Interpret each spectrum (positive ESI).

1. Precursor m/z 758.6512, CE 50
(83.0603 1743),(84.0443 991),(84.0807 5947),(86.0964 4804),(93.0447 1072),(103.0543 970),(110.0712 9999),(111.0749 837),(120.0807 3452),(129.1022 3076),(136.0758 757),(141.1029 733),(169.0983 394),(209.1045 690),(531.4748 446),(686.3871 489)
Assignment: Fragments with one fitting formula: 136.0758 C8H10NO+, 129.1022 C6H13N2O+, 120.0807 C8H10N+, 110.0712 C5H8N3+, 103.0543 C8H7+, 93.0447 C5H5N2+, 86.0964 C5H12N+, 84.0807 C5H10N+, 84.0443 C4H6NO+, 83.0603 C4H7N2+. Commonly read as 120.0807 (phenylalanine immonium), 110.0712 (histidine immonium), 86.0964 (leucine or isoleucine immonium), though other structures fit. The spectrum may be mixed. Eluted at 1006 s.

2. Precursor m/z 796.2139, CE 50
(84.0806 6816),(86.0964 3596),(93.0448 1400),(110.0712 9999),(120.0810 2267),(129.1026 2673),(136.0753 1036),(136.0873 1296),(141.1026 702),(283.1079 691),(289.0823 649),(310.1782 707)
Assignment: Fragments with one fitting formula: 141.1026 C7H13N2O+, 136.0873 C7H10N3+, 136.0753 C8H10NO+, 129.1026 C6H13N2O+, 120.0810 C8H10N+, 110.0712 C5H8N3+, 93.0448 C5H5N2+, 86.0964 C5H12N+, 84.0806 C5H10N+. Commonly read as 120.0810 (phenylalanine immonium), 110.0712 (histidine immonium), 86.0964 (leucine or isoleucine immonium), though other structures fit. The spectrum may be mixed. Eluted at 1006 s.

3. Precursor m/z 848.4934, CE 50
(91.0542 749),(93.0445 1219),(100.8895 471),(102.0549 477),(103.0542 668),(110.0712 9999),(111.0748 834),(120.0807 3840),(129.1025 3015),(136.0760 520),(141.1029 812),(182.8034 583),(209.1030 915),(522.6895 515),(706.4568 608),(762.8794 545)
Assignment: Fragments with one fitting formula: 136.0760 C8H10NO+, 129.1025 C6H13N2O+, 120.0807 C8H10N+, 110.0712 C5H8N3+, 103.0542 C8H7+, 93.0445 C5H5N2+, 91.0542 C7H7+. Commonly read as 120.0807 (phenylalanine immonium), 110.0712 (histidine immonium), though other structures fit. Eluted at 1006 s.

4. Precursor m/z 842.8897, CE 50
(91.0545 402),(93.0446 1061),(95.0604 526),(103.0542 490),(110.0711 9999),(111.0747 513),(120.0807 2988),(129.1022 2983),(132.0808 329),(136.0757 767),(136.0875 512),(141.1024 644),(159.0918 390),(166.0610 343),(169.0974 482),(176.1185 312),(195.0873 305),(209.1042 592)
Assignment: Fragments with one fitting formula: 141.1024 C7H13N2O+, 136.0757 C8H10NO+, 129.1022 C6H13N2O+, 120.0807 C8H10N+, 110.0711 C5H8N3+, 95.0604 C5H7N2+, 93.0446 C5H5N2+. Commonly read as 120.0807 (phenylalanine immonium), 110.0711 (histidine immonium), though other structures fit. The spectrum may be mixed. Eluted at 1006 s.

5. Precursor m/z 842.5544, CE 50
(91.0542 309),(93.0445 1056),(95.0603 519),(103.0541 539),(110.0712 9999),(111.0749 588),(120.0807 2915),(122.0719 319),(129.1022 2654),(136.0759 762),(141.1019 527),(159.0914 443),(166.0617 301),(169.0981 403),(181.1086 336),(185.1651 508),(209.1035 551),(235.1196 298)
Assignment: Fragments with one fitting formula: 141.1019 C7H13N2O+, 136.0759 C8H10NO+, 129.1022 C6H13N2O+, 120.0807 C8H10N+, 110.0712 C5H8N3+, 103.0541 C8H7+, 95.0603 C5H7N2+, 93.0445 C5H5N2+. Commonly read as 120.0807 (phenylalanine immonium), 110.0712 (histidine immonium), though other structures fit. The spectrum may be mixed. Eluted at 1006 s.

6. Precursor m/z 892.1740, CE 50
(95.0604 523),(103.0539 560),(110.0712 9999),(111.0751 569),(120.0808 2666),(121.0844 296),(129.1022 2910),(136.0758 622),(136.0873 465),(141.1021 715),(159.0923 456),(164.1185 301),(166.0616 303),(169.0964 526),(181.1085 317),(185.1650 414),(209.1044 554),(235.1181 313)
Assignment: Fragments with one fitting formula: 141.1021 C7H13N2O+, 136.0758 C8H10NO+, 129.1022 C6H13N2O+, 120.0808 C8H10N+, 110.0712 C5H8N3+, 103.0539 C8H7+, 95.0604 C5H7N2+. Commonly read as 120.0808 (phenylalanine immonium), 110.0712 (histidine immonium), though other structures fit. The spectrum may be mixed. Eluted at 1006 s.

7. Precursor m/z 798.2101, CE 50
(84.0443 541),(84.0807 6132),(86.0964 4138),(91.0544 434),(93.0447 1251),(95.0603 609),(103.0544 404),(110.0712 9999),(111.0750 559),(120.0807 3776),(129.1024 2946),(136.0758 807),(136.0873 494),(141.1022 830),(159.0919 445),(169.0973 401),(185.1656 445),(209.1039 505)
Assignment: Fragments with one fitting formula: 141.1022 C7H13N2O+, 136.0758 C8H10NO+, 129.1024 C6H13N2O+, 120.0807 C8H10N+, 110.0712 C5H8N3+, 95.0603 C5H7N2+, 93.0447 C5H5N2+, 86.0964 C5H12N+, 84.0807 C5H10N+, 84.0443 C4H6NO+. Commonly read as 120.0807 (phenylalanine immonium), 110.0712 (histidine immonium), 86.0964 (leucine or isoleucine immonium), though other structures fit. The spectrum may be mixed. Eluted at 1006 s.

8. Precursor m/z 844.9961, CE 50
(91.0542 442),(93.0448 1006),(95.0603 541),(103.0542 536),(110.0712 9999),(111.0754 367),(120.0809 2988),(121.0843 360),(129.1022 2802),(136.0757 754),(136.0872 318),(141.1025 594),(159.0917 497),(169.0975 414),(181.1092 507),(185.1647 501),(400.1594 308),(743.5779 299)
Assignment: Fragments with one fitting formula: 141.1025 C7H13N2O+, 136.0757 C8H10NO+, 129.1022 C6H13N2O+, 120.0809 C8H10N+, 110.0712 C5H8N3+, 103.0542 C8H7+, 95.0603 C5H7N2+, 93.0448 C5H5N2+. Commonly read as 120.0809 (phenylalanine immonium), 110.0712 (histidine immonium), though other structures fit. The spectrum may be mixed. Eluted at 1006 s.

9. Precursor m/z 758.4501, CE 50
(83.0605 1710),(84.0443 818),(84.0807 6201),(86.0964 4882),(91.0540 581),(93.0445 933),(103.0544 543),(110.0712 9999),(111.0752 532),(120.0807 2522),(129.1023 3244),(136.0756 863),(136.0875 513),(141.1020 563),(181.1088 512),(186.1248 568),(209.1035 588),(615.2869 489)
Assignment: Fragments with one fitting formula: 141.1020 C7H13N2O+, 136.0756 C8H10NO+, 129.1023 C6H13N2O+, 120.0807 C8H10N+, 110.0712 C5H8N3+, 103.0544 C8H7+, 93.0445 C5H5N2+, 91.0540 C7H7+, 86.0964 C5H12N+, 84.0807 C5H10N+, 84.0443 C4H6NO+, 83.0605 C4H7N2+. Commonly read as 120.0807 (phenylalanine immonium), 110.0712 (histidine immonium), 86.0964 (leucine or isoleucine immonium), though other structures fit. The spectrum may be mixed. Eluted at 1007 s.

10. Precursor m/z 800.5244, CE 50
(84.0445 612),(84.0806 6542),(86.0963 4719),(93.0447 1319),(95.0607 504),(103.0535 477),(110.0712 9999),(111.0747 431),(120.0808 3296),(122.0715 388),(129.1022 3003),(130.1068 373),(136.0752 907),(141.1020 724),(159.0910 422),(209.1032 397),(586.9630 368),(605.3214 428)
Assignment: Fragments with one fitting formula: 141.1020 C7H13N2O+, 136.0752 C8H10NO+, 129.1022 C6H13N2O+, 120.0808 C8H10N+, 110.0712 C5H8N3+, 95.0607 C5H7N2+, 93.0447 C5H5N2+, 86.0963 C5H12N+, 84.0806 C5H10N+, 84.0445 C4H6NO+. Commonly read as 120.0808 (phenylalanine immonium), 110.0712 (histidine immonium), 86.0963 (leucine or isoleucine immonium), though other structures fit. The spectrum may be mixed. Eluted at 1007 s.

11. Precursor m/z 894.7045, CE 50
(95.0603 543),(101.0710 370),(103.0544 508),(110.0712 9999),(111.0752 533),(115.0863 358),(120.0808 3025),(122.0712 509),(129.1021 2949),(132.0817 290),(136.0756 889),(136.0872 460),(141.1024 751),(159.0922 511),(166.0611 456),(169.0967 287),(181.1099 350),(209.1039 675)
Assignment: Fragments with one fitting formula: 141.1024 C7H13N2O+, 136.0756 C8H10NO+, 129.1021 C6H13N2O+, 122.0712 C6H8N3+, 120.0808 C8H10N+, 110.0712 C5H8N3+, 103.0544 C8H7+, 95.0603 C5H7N2+. Commonly read as 120.0808 (phenylalanine immonium), 110.0712 (histidine immonium), though other structures fit. The spectrum may be mixed. Eluted at 1007 s.

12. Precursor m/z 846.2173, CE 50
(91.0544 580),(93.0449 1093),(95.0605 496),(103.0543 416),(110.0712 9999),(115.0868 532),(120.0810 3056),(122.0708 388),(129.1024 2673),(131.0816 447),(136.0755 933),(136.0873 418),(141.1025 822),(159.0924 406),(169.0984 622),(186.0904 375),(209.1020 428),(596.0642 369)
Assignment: Fragments with one fitting formula: 141.1025 C7H13N2O+, 136.0755 C8H10NO+, 129.1024 C6H13N2O+, 120.0810 C8H10N+, 115.0868 C5H11N2O+, 110.0712 C5H8N3+, 93.0449 C5H5N2+, 91.0544 C7H7+. Commonly read as 120.0810 (phenylalanine immonium), 110.0712 (histidine immonium), though other structures fit. The spectrum may be mixed. Eluted at 1007 s.

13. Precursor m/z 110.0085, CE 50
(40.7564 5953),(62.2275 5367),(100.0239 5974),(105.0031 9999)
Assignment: Likely magnesium adduct ion: MgC3H4NO2+. Estimated probability 0.96. Eluted at 1007 s.

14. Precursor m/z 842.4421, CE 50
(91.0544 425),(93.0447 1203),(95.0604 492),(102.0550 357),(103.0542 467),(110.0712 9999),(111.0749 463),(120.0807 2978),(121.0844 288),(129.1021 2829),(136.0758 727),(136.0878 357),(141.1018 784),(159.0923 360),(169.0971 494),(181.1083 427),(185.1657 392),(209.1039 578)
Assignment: Reads as multiply charged ion. Another ion of the same compound would help confirm this. Estimated probability 0.90. The spectrum may be mixed. Eluted at 1007 s.

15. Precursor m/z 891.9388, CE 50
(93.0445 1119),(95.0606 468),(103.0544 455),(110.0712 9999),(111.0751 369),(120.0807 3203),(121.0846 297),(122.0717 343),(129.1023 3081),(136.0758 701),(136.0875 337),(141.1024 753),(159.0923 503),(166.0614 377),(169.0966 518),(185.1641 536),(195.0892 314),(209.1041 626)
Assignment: Fragments with one fitting formula: 169.0966 C8H13N2O2+, 141.1024 C7H13N2O+, 136.0758 C8H10NO+, 129.1023 C6H13N2O+, 120.0807 C8H10N+, 110.0712 C5H8N3+, 93.0445 C5H5N2+. Commonly read as 120.0807 (phenylalanine immonium), 110.0712 (histidine immonium), though other structures fit. The spectrum may be mixed. Eluted at 1007 s.

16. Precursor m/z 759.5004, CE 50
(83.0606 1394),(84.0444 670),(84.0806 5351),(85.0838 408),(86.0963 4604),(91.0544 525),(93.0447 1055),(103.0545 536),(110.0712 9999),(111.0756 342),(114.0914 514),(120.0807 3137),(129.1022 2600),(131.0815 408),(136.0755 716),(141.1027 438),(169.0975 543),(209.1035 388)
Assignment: Fragments with one fitting formula: 169.0975 C8H13N2O2+, 136.0755 C8H10NO+, 129.1022 C6H13N2O+, 120.0807 C8H10N+, 114.0914 C6H12NO+, 110.0712 C5H8N3+, 103.0545 C8H7+, 93.0447 C5H5N2+, 91.0544 C7H7+, 86.0963 C5H12N+, 84.0806 C5H10N+, 84.0444 C4H6NO+, 83.0606 C4H7N2+. Commonly read as 120.0807 (phenylalanine immonium), 110.0712 (histidine immonium), 86.0963 (leucine or isoleucine immonium), though other structures fit. Tentative formulas, best first: C40H67N6O8+, score 0.17. The spectrum may be mixed. Eluted at 1008 s.

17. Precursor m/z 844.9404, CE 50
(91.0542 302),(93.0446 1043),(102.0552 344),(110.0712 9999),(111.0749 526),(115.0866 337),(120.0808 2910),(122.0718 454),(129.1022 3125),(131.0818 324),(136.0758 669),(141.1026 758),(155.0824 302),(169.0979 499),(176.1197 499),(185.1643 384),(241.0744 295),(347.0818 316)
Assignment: Fragments with one fitting formula: 136.0758 C8H10NO+, 129.1022 C6H13N2O+, 120.0808 C8H10N+, 110.0712 C5H8N3+, 93.0446 C5H5N2+. Commonly read as 120.0808 (phenylalanine immonium), 110.0712 (histidine immonium), though other structures fit. The spectrum may be mixed. Eluted at 1008 s.

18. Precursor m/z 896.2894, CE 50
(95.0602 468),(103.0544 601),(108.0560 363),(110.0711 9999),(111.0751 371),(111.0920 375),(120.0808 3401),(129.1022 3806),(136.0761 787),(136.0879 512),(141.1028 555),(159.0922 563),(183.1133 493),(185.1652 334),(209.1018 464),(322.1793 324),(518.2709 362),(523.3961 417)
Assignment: Fragments with one fitting formula: 129.1022 C6H13N2O+, 120.0808 C8H10N+, 110.0711 C5H8N3+, 103.0544 C8H7+. Commonly read as 120.0808 (phenylalanine immonium), 110.0711 (histidine immonium), though other structures fit. The spectrum may be mixed. Eluted at 1008 s.

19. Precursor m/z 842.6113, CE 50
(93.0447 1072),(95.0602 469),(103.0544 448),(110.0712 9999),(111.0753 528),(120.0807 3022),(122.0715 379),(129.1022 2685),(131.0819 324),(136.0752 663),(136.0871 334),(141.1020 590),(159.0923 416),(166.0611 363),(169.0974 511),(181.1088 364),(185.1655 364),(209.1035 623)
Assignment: Fragments with one fitting formula: 169.0974 C8H13N2O2+, 141.1020 C7H13N2O+, 136.0752 C8H10NO+, 129.1022 C6H13N2O+, 120.0807 C8H10N+, 110.0712 C5H8N3+, 93.0447 C5H5N2+. Commonly read as 120.0807 (phenylalanine immonium), 110.0712 (histidine immonium), though other structures fit. The spectrum may be mixed. Eluted at 1008 s.

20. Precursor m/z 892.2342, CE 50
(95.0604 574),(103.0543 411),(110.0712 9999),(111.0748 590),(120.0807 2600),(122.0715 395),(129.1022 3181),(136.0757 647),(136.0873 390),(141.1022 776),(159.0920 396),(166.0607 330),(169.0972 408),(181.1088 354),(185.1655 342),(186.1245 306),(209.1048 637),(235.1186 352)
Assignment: Fragments with one fitting formula: 141.1022 C7H13N2O+, 136.0757 C8H10NO+, 129.1022 C6H13N2O+, 120.0807 C8H10N+, 110.0712 C5H8N3+, 95.0604 C5H7N2+. Commonly read as 120.0807 (phenylalanine immonium), 110.0712 (histidine immonium), though other structures fit. The spectrum may be mixed. Eluted at 1008 s.

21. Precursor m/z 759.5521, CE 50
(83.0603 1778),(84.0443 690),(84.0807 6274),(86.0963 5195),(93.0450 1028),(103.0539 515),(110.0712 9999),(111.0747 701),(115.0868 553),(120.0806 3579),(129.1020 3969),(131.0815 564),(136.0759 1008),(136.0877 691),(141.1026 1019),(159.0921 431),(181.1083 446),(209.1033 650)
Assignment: Fragments with one fitting formula: 141.1026 C7H13N2O+, 136.0759 C8H10NO+, 131.0815 C5H11N2O2+, 129.1020 C6H13N2O+, 120.0806 C8H10N+, 115.0868 C5H11N2O+, 110.0712 C5H8N3+, 103.0539 C8H7+, 93.0450 C5H5N2+, 86.0963 C5H12N+, 84.0807 C5H10N+, 84.0443 C4H6NO+, 83.0603 C4H7N2+. Commonly read as 120.0806 (phenylalanine immonium), 110.0712 (histidine immonium), 86.0963 (leucine or isoleucine immonium), though other structures fit. The spectrum may be mixed. Eluted at 1009 s.

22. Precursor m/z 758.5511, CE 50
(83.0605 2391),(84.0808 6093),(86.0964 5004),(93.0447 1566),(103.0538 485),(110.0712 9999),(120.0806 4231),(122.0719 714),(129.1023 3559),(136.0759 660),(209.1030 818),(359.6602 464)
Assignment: Fragments with one fitting formula: 136.0759 C8H10NO+, 129.1023 C6H13N2O+, 120.0806 C8H10N+, 110.0712 C5H8N3+, 93.0447 C5H5N2+, 86.0964 C5H12N+, 84.0808 C5H10N+, 83.0605 C4H7N2+. Commonly read as 120.0806 (phenylalanine immonium), 110.0712 (histidine immonium), 86.0964 (leucine or isoleucine immonium), though other structures fit. The spectrum may be mixed. Eluted at 1009 s.

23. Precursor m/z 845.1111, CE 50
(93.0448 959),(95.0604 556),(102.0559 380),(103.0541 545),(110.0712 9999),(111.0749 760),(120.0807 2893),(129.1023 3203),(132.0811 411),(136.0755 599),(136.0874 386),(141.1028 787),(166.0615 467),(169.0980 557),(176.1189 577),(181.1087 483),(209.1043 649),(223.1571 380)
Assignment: Fragments with one fitting formula: 136.0755 C8H10NO+, 129.1023 C6H13N2O+, 120.0807 C8H10N+, 110.0712 C5H8N3+, 103.0541 C8H7+, 95.0604 C5H7N2+, 93.0448 C5H5N2+. Commonly read as 120.0807 (phenylalanine immonium), 110.0712 (histidine immonium), though other structures fit. The spectrum may be mixed. Eluted at 1009 s.

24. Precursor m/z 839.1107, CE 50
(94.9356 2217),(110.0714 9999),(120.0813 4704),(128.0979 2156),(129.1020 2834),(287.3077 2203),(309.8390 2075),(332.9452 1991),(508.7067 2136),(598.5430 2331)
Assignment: Fragments with one fitting formula: 129.1020 C6H13N2O+, 110.0714 C5H8N3+. Commonly read as 110.0714 (histidine immonium), though other structures fit. The spectrum may be mixed. Eluted at 1009 s.

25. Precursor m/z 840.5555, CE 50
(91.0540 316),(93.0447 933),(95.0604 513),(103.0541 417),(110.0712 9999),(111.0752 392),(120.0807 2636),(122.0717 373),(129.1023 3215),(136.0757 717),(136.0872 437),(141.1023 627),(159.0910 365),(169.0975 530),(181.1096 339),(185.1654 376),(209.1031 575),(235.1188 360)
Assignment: Fragments with one fitting formula: 169.0975 C8H13N2O2+, 141.1023 C7H13N2O+, 136.0757 C8H10NO+, 129.1023 C6H13N2O+, 120.0807 C8H10N+, 110.0712 C5H8N3+, 95.0604 C5H7N2+, 93.0447 C5H5N2+. Commonly read as 120.0807 (phenylalanine immonium), 110.0712 (histidine immonium), though other structures fit. The spectrum may be mixed. Eluted at 1009 s.

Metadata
Organism: Homo sapiens (uninfected)
Mass spectrometer: Thermo Orbitrap Exploris 240
Time: 8 h
Health: uninfected
Treatment: vehicle (DMSO)
Material: red blood cells
Sample: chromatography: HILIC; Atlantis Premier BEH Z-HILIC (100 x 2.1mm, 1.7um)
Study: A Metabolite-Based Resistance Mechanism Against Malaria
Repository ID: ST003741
